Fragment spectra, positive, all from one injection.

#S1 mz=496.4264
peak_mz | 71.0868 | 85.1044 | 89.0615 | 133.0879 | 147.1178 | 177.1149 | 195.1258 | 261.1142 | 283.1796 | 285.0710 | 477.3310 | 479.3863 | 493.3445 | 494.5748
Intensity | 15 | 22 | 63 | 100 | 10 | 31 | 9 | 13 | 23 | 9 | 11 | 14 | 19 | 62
annotation | C5H11+ | - | - | - | C11H15+ | - | - | - | - | - | - | - | - | -
Call: Best ion formula, uncertain: C26H58NO7+. A better scan would help confirm this. Estimated probability 0.84. Elutes at 476 s.

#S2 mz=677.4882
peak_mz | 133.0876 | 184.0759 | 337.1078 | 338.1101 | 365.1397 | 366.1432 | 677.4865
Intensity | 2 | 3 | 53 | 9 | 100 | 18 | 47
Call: Best ion formula, uncertain: C34H70NaO11+. This ion alone may not settle the call. Elutes at 478 s.

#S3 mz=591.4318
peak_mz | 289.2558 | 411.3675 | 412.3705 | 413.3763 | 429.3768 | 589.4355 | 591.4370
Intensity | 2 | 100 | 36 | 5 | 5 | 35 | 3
annotation | - | C29H47O+ | - | - | C29H49O2+ | - | -
Call: Ion C35H59O7+, likely [M+H]+ of C35H58O7; structure open. A better scan would help confirm this. Estimated probability 0.82. Elutes at 482 s.
Possible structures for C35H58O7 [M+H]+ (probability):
CCC(CCC(C)C1CCC2C3C(=O)C=C4CC(OC5OC(CO)C(O)C(O)C5O)CCC4(C)C3CCC12C)C(C)C: 0.38
none of these: 0.62

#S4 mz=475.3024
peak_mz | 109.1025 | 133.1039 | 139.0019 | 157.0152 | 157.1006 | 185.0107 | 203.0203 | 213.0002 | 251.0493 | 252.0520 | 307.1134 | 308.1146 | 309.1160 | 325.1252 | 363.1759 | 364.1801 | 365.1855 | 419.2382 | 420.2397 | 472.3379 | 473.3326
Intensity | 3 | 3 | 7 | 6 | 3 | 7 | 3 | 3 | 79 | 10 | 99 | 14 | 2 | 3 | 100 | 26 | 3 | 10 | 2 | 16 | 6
annotation | - | - | - | - | - | - | - | - | - | - | C16H20O4P+ | - | - | - | C20H28O4P+ | - | - | C24H36O4P+ | - | - | -
Call: Ion C28H44O4P+, likely [M+H]+ of C28H43O4P; structure open. Estimated probability 0.89. Elutes at 487 s.
Possible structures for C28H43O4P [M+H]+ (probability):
bis(2,4-ditert-butylphenyl) hydrogen phosphate, CC(C)(C)c1ccc(OP(=O)(O)Oc2ccc(C(C)(C)C)cc2C(C)(C)C)c(C(C)(C)C)c1: 0.30
bis(2,6-ditert-butylphenyl) hydrogen phosphate, CC(C)(C)c1cccc(C(C)(C)C)c1OP(=O)(O)Oc1c(C(C)(C)C)cccc1C(C)(C)C: 0.07
CC(C)(C)CC(C)(C)c1ccc(OP(=O)(O)Oc2ccc(C(C)(C)CC(C)(C)C)cc2)cc1: 0.04
bis(3,5-ditert-butylphenyl) hydrogen phosphate, CC(C)(C)c1cc(OP(=O)(O)Oc2cc(C(C)(C)C)cc(C(C)(C)C)c2)cc(C(C)(C)C)c1: 0.03
none of these: 0.56

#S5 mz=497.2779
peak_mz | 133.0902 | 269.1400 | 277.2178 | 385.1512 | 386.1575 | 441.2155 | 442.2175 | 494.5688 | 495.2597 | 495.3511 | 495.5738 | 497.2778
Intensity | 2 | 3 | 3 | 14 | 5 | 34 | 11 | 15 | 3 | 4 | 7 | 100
annotation | - | - | - | C20H27NaO4P+ | - | C24H35NaO4P+ | - | - | - | - | - | C28H43NaO4P+ (precursor)
Call: [M+Na]+ of C28H43O4P; best candidate, uncertain: bis(2,4-ditert-butylphenyl) hydrogen phosphate, CC(C)(C)c1ccc(OP(=O)(O)Oc2ccc(C(C)(C)C)cc2C(C)(C)C)c(C(C)(C)C)c1. This ion alone may not settle the call. Estimated probability 0.53. Elutes at 492 s.

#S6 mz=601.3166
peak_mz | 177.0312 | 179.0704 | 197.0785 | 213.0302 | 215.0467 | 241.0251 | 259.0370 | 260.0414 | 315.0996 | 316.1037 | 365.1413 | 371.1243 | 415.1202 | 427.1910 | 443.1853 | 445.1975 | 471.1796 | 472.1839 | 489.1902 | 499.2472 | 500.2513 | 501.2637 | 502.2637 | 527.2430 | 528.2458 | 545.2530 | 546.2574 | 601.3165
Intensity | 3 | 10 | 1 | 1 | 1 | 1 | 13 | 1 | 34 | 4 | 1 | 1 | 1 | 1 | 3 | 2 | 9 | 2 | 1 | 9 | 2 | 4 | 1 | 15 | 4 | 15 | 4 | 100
annotation | - | C10H11O3+ | - | - | - | - | - | - | - | - | - | - | - | - | - | - | C20H33NaO9P+ | - | - | - | - | - | - | C24H41NaO9P+ | - | C24H43NaO10P+ | - | C28H51NaO10P+ (precursor)
Call: Ion C28H51NaO10P+, likely [M+Na]+ of C28H51O10P; structure open. A better scan would help confirm this. Estimated probability 0.77. Elutes at 494 s.

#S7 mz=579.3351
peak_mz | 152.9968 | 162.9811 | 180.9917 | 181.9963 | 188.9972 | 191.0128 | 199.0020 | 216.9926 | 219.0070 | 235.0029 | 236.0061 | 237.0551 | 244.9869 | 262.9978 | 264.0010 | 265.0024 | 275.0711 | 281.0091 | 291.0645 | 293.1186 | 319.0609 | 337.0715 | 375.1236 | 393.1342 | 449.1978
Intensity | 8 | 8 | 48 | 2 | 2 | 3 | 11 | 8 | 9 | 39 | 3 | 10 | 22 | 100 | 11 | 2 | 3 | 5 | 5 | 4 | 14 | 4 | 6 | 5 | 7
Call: Best ion formula, uncertain: C28H52O10P+. A better scan would help confirm this. Elutes at 495 s.

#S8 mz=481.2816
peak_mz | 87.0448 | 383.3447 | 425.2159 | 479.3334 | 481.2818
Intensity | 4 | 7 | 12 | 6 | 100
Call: Best ion formula, uncertain: C32H37N2O2+. A better scan would help confirm this. Elutes at 497 s.

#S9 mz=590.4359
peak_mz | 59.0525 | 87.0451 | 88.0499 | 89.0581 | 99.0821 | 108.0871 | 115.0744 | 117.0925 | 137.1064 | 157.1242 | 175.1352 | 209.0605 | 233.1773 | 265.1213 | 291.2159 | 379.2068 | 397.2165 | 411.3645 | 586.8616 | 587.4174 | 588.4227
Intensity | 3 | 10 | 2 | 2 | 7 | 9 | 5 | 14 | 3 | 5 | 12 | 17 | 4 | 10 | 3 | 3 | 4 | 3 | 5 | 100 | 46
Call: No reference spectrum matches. No formula scored well. Fragments with one fitting formula: 157.1242 C9H17O2+, 87.0451 C4H7O2+. Elutes at 503 s.

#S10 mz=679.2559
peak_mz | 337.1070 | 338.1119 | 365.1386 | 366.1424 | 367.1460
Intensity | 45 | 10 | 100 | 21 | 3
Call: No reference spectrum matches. Candidate ion formulas, none certain: C40H39O10+ (86% of fragment height). Elutes at 512 s.

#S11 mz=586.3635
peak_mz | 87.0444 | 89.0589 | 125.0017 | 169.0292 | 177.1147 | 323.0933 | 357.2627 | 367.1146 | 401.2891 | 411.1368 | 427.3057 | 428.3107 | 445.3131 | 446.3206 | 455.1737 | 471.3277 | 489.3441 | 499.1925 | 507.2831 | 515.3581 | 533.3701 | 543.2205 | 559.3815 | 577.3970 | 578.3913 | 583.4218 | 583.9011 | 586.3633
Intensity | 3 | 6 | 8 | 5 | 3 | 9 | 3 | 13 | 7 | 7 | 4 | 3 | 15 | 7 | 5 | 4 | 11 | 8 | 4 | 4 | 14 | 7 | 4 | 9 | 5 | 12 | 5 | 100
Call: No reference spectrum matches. No formula scored well. Fragments with one fitting formula: 89.0589 C4H9O2+, 87.0444 C4H7O2+. Possible markers: 89.0589 (polyethylene glycol unit). Elutes at 515 s.

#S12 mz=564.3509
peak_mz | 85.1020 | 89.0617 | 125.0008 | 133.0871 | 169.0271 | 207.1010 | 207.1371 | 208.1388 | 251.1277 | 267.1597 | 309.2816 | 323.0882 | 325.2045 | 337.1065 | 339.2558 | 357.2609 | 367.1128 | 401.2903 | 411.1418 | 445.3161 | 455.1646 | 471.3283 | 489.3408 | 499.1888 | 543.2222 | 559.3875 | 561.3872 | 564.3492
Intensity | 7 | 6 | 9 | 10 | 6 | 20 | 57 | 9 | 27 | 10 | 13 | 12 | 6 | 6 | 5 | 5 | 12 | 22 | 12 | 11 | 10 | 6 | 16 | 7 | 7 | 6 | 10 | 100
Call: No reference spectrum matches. No formula scored well. Fragments with one fitting formula: 89.0617 C4H9O2+, 85.1020 C6H13+. Elutes at 515 s.

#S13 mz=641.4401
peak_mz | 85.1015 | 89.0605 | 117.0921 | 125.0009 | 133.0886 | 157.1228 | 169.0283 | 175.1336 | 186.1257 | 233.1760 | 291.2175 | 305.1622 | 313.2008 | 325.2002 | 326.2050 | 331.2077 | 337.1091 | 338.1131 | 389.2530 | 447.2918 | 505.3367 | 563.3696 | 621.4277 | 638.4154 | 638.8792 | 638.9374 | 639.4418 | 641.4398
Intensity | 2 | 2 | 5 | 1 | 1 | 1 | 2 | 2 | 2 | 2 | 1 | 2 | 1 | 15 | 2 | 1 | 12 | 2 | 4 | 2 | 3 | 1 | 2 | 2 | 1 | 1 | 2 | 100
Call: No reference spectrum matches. No formula scored well. Fragments with one fitting formula: 89.0605 C4H9O2+, 85.1015 C6H13+. Possible markers: 89.0605 (polyethylene glycol unit). Elutes at 517 s.

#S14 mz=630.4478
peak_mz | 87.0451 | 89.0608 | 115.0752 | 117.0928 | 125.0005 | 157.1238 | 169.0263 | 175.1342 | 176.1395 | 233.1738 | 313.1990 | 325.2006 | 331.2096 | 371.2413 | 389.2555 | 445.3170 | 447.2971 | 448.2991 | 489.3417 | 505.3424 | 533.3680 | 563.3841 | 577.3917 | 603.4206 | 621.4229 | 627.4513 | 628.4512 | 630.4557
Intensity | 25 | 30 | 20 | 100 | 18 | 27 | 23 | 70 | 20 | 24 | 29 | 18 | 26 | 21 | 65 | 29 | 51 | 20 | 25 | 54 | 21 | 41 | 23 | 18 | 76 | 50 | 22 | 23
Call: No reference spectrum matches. No formula scored well. Fragments with one fitting formula: 117.0928 C6H13O2+, 89.0608 C4H9O2+, 87.0451 C4H7O2+. Possible markers: 89.0608 (polyethylene glycol unit). Elutes at 518 s.

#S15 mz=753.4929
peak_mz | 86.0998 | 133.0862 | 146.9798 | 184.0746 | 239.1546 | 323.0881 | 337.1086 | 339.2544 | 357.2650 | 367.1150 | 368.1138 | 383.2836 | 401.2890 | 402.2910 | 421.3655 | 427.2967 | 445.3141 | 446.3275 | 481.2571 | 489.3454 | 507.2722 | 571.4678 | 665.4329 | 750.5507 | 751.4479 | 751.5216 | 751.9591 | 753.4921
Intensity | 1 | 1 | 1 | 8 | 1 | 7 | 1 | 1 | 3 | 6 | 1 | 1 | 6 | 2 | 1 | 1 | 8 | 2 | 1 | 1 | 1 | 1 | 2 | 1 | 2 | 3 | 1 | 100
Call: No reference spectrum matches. Candidate ion formulas, none certain: C45H69O9+ (79% of fragment height). Elutes at 521 s.

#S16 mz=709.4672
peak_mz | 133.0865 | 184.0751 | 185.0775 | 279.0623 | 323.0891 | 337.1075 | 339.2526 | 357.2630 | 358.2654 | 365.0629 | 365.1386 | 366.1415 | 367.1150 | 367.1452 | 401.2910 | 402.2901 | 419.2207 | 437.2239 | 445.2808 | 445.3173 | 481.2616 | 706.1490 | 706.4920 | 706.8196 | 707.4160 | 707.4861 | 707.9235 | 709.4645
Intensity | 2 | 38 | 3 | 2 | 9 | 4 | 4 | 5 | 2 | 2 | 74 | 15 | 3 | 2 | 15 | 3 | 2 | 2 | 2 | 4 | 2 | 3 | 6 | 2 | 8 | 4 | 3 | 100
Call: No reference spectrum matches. Candidate ion formulas, none certain: C43H65O8+ (74% of fragment height). Elutes at 524 s.

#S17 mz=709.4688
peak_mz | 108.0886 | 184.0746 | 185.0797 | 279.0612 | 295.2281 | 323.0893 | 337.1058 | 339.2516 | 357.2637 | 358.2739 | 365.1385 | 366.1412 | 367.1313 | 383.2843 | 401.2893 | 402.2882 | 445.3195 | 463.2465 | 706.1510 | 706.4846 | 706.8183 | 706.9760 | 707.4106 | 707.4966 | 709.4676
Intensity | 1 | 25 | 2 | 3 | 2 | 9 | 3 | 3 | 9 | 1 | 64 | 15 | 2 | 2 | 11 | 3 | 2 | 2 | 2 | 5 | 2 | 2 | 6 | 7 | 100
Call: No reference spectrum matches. Candidate ion formulas, none certain: C43H65O8+ (76% of fragment height). Elutes at 527 s.

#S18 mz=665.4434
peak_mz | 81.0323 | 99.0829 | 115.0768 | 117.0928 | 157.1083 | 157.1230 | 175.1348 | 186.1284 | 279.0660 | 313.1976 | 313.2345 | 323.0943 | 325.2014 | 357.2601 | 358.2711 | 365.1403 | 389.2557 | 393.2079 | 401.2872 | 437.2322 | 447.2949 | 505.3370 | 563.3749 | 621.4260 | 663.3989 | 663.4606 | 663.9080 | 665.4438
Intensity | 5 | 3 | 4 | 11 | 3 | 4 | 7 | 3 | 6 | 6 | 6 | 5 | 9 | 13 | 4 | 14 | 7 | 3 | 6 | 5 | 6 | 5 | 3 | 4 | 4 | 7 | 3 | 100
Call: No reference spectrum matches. Candidate ion formulas, none certain: C41H61O7+ (86% of fragment height). Fragments with one fitting formula: 117.0928 C6H13O2+. Elutes at 532 s.

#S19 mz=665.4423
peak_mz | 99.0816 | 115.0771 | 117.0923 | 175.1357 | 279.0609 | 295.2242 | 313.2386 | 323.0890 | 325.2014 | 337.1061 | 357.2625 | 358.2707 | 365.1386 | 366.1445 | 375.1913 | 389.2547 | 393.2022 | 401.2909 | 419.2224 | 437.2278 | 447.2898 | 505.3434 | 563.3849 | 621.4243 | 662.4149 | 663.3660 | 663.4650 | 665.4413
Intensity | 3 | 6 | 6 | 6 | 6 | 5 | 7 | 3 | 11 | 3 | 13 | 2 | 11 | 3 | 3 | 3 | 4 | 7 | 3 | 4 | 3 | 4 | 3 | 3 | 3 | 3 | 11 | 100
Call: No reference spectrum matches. No formula scored well. Fragments with one fitting formula: 115.0771 C6H11O2+. Elutes at 534 s.

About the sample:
Source: Homo sapiens
MS platform: maXis
Preparation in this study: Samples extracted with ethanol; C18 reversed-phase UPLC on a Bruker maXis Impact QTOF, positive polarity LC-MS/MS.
Material: oral cavity swab
Clinical group: healthy late preterm infant
Method: C18 RP-UPLC maXis Impact positive mode
